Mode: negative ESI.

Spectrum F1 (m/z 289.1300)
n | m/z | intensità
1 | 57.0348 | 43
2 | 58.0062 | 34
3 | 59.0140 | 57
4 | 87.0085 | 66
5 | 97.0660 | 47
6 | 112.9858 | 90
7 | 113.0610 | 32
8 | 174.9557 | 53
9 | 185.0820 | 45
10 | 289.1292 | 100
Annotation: Reads as magnesium adduct ion (MgC12H24NO3Cl-). Estimated probability 0.54. Observed at 13.0 min. Energy setting: 28.

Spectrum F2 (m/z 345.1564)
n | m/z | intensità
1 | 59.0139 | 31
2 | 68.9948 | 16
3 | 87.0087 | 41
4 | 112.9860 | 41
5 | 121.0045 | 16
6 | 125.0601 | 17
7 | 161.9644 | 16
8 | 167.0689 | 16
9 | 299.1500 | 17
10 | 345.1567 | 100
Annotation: Best ion formula, uncertain: C16H25O8-. This scan alone may not settle the call. Estimated probability 0.87. Observed at 13.0 min. Energy setting: 28.
Assigned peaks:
  59.0139 C2H3O2-
  87.0087 C3H3O3-
  125.0601 C7H9O2-
  299.1500 C15H23O6- loss of CH2O2
  345.1567 precursor

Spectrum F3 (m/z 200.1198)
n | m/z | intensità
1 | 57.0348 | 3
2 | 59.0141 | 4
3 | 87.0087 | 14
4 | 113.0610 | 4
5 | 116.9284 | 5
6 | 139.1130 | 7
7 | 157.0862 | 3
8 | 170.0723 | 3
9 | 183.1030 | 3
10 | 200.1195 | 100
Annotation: Small ions: 170.0723 C10H8N3-, 139.1130 C9H15O-. Observed at 13.0 min. Energy setting: 28.

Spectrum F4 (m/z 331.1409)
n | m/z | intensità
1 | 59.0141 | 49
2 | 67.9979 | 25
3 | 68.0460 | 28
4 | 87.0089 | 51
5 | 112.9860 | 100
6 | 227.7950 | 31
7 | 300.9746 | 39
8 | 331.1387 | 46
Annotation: Best ion formula, uncertain: C15H23O8-. This scan alone may not settle the call. The spectrum may be mixed. Observed at 13.0 min. Energy setting: 28.

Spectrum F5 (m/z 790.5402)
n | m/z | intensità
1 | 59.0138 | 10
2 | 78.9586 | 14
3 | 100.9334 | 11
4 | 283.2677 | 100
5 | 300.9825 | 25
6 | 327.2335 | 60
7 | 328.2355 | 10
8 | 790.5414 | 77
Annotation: Ion formula C45H77NO8P-; adduct and structure open. This scan alone may not settle the call. Observed at 13.0 min. Energy setting: 28.

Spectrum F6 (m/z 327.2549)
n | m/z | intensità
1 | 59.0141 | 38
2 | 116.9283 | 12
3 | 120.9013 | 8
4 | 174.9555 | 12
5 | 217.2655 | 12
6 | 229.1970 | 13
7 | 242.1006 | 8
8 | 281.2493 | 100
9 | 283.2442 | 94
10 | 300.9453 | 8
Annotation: Best ion formula, uncertain: C19H35O4-. This ion alone may not settle the call. Estimated probability 0.77. The spectrum may be mixed. Observed at 13.1 min. Energy setting: 28.
Assigned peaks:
  59.0141 C2H3O2-
  229.1970 C17H25- loss of C2H10O4
  281.2493 C18H33O2- loss of CH2O2

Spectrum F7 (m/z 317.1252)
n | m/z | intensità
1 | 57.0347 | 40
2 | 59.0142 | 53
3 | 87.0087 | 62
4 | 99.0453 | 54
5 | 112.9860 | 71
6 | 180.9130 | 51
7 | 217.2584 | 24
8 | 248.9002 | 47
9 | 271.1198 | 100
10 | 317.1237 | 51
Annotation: Best ion formula, uncertain: C14H21O8-. The call may need more than this one scan. Estimated probability 0.79. Observed at 13.1 min. Energy setting: 28.
Assigned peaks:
  57.0347 C3H5O-
  59.0142 C2H3O2-
  87.0087 C3H3O3-
  99.0453 C5H7O2-
  271.1198 C13H19O6- loss of CH2O2
  317.1237 precursor

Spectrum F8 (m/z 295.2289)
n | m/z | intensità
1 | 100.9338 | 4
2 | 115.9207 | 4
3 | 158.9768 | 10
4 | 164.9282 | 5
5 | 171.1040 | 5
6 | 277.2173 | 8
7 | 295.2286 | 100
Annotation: Ion formula C18H31O3-; adduct and structure open. This scan alone may not settle the call. Observed at 13.1 min. Energy setting: 28.

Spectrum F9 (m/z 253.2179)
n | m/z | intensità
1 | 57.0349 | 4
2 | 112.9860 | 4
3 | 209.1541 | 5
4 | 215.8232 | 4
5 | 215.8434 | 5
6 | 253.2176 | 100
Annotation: Best ion formula, uncertain: C16H29O2-. Observed at 13.1 min. Energy setting: 28.

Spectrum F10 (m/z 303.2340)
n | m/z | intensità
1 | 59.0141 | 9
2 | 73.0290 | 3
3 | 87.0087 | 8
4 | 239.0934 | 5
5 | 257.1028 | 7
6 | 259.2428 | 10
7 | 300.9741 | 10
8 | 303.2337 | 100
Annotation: Best ion formula, uncertain: C20H31O2-. This scan alone may not settle the call. Observed at 13.1 min. Energy setting: 28.

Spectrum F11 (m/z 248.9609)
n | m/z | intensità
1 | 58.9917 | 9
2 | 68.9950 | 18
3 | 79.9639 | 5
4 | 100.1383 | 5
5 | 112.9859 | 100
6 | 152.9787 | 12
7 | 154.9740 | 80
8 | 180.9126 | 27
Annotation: Reads as inorganic or metal-containing ion. Estimated probability 0.80. Observed at 13.1 min. Energy setting: 28.

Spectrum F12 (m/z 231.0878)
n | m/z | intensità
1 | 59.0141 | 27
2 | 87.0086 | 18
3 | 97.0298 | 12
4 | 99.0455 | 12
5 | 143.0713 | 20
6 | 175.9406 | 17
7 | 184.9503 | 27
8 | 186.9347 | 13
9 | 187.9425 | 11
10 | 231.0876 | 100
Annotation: Ion formula C10H15O6-; adduct and structure open. This scan alone may not settle the call. Observed at 13.1 min. Energy setting: 28.

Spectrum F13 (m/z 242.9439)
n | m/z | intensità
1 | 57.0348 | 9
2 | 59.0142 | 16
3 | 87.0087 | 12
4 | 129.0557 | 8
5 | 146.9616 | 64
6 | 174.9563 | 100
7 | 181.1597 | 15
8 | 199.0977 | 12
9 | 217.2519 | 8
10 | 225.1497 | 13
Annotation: Small ions: 87.0087 C3H3O3-, 59.0142 C2H3O2-. The spectrum may be mixed. Observed at 13.1 min. Energy setting: 28.

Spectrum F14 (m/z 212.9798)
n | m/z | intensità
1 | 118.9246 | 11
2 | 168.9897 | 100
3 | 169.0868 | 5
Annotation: [M-H]- of C4HF7O2; best candidate, uncertain: PFBA, O=C(O)C(F)(F)C(F)(F)C(F)(F)F. Likely class: Alkyl halides. Estimated probability 0.57. Observed at 13.1 min. Energy setting: 28.
Assigned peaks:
  168.9897 C3F7- loss of CO2
Ranked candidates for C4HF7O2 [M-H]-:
  PFBA, O=C(O)C(F)(F)C(F)(F)C(F)(F)F: 57%
  none of these: 43%

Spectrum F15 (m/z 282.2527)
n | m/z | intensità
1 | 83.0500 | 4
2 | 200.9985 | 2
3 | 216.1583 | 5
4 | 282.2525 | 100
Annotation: Best ion formula, uncertain: C18H33O2-. The selected precursor is its M+1 isotope peak. Observed at 13.1 min. Energy setting: 28.

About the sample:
Organism: Mus musculus
MS platform: Thermo Q Exactive HF hybrid Orbitrap
Medium: standard chow diet
Material: liver
Dataset: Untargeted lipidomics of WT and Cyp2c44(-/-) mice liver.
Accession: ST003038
